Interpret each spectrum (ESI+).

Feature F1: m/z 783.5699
abundant [over 50%]: 355.263 [C24H35O2+]
less abundant [10 to 50%]: 337.254 [C24H33O+], 356.271, 357.279 [C24H37O2+], 373.275 [C24H37O3+], 711.531 [C48H71O4+]
low abundance [up to 10%]: 124.081, 133.086, 243.215, 358.284, 712.538, 729.540 [C48H73O5+]
Call: [M+H]+ of C48H78O8; a weak lead is CC(CCC(=O)O)C1CCC2C3C(O)CC4CC(OC(=O)CCC(C)C5CCC6C7C(O)CC8CC(O)CCC8(C)C7CC(O)C56C)CCC4(C)C3CCC12C or something close to it. Estimated probability 0.51. Eluted at 483 s.
Ranked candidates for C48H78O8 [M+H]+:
  CC(CCC(=O)O)C1CCC2C3C(O)CC4CC(OC(=O)CCC(C)C5CCC6C7C(O)CC8CC(O)CCC8(C)C7CC(O)C56C)CCC4(C)C3CCC12C (41%)
  CC(CCC(=O)OC1CCC2(C)C(C1)CC(O)C1C2CC(O)C2(C)C(C(C)CCC(=O)O)CCC12)C1CCC2C3CCC4CC(O)CCC4(C)C3CC(O)C12C (12%)
  CC(CCC(=O)OC1CCC2(C)C(C1)CC(O)C1C2CC(O)C2(C)C(C(C)CCC(=O)O)CCC12)C1CCC2C3C(O)CC4CC(O)CCC4(C)C3CCC12C (7%)
  none of these (40%)

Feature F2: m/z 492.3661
abundant [over 50%]: 292.189 [C15H27NNaO3+], 492.363 [C27H51NNaO5+ (precursor)]
less abundant [10 to 50%]: 112.039 [C5H6NO2+], 421.329
low abundance [up to 10%]: 184.884, 293.194
Call: Ion C27H51NNaO5+, likely [M+Na]+ of C27H51NO5; structure open. Class: Carboxylic acids and derivatives. Estimated probability 0.78. Eluted at 510 s.

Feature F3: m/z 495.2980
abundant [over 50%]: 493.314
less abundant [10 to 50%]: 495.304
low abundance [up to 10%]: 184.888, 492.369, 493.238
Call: Ion formula probably C33H39N2O2+. A better scan would help confirm this. Much of the strong signal is not assigned to this ion. Eluted at 542 s.

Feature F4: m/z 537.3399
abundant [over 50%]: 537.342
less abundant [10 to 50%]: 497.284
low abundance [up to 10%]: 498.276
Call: Composition C28H50NaO8+; not identified further. This ion alone may not settle the call. Eluted at 471 s.

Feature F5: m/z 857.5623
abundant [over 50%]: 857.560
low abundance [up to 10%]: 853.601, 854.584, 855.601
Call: Ion formula probably C44H82NaO14+. This ion alone may not settle the call. Eluted at 458 s.

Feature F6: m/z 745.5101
abundant [over 50%]: 745.507 [C40H73O12+ (precursor)]
low abundance [up to 10%]: 175.133 [C9H19O3+], 188.102
Call: Ion formula probably C40H73O12+. A better scan would help confirm this. Estimated probability 0.70. Eluted at 493 s.

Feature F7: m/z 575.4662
abundant [over 50%]: 557.453 [C36H61O4+]
less abundant [10 to 50%]: 95.086 [C7H11+], 105.069 [C8H9+], 107.086 [C8H11+], 109.098, 123.118, 133.101 [C10H13+], 149.134, 161.132 [C12H17+], 171.103, 189.123, 203.180 [C15H23+], 221.142, 233.183, 235.170 [C15H23O2+], 277.218, 279.225, 291.229 [C19H31O2+], 330.252, 331.257, 389.340 [C26H45O2+], 403.356 [C27H47O2+], 434.349, 459.343 [C29H47O4+], 461.358 [C29H49O4+], 475.380, 521.433 [C36H57O2+], 555.436, 558.465
Call: Ion formula probably C36H63O5+. Estimated probability 0.85. Eluted at 535 s.

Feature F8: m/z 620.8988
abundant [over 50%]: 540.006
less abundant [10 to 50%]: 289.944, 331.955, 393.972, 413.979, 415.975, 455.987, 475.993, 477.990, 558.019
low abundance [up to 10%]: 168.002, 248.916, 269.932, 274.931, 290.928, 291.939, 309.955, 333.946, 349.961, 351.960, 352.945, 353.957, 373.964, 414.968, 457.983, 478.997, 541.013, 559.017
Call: Reads as inorganic or metal-containing ion. Estimated probability 0.80. Eluted at 533 s.

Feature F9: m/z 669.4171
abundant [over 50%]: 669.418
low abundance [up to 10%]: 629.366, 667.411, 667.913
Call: Ion formula probably C34H62NaO11+. This ion alone may not settle the call. Eluted at 520 s.

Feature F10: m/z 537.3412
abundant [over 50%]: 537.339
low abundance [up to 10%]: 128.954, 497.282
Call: Reads as siloxane background ion. A better scan would help confirm this. Estimated probability 0.93. Eluted at 486 s.

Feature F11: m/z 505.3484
abundant [over 50%]: 505.349
low abundance [up to 10%]: 95.044, 111.042, 127.035 [C4H8NaO3+], 156.076, 171.061 [C6H12NaO4+], 186.089, 188.064, 199.094, 215.093, 419.239 [C22H36NaO6+], 449.293, 503.347
Call: Ion C28H50NaO6+, likely [M+Na]+ of C28H50O6; structure open. Estimated probability 0.73. Eluted at 454 s.

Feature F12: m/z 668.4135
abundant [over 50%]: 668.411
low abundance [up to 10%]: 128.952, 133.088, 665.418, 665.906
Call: Ion formula probably C36H62NO8S+. A better scan would help confirm this. Eluted at 478 s.

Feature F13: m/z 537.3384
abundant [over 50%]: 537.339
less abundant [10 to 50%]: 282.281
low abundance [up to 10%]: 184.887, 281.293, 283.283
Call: Ion formula probably C28H50NaO8+. This ion alone may not settle the call. Eluted at 525 s.

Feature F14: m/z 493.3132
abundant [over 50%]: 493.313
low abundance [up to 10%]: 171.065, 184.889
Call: Composition C26H46NaO7+; not identified further. This ion alone may not settle the call. Eluted at 539 s.

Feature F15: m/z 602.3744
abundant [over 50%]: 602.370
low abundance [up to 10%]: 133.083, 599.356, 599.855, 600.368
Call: Ion formula probably C27H56NO13+. A better scan would help confirm this. Eluted at 482 s.

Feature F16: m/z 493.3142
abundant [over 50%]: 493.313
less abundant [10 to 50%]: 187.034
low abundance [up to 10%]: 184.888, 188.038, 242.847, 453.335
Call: Composition C26H46NaO7+; not identified further. This ion alone may not settle the call. Eluted at 549 s.

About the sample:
Organism: Homo sapiens
Mass spectrometer: maXis
Preparation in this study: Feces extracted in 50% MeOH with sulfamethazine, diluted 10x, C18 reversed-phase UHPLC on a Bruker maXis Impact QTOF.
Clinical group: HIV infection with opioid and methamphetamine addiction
Method: C18 RP-UHPLC, Bruker maXis Impact
Extract: 50% methanol
Material: feces
Treatment: with buffer
Dataset: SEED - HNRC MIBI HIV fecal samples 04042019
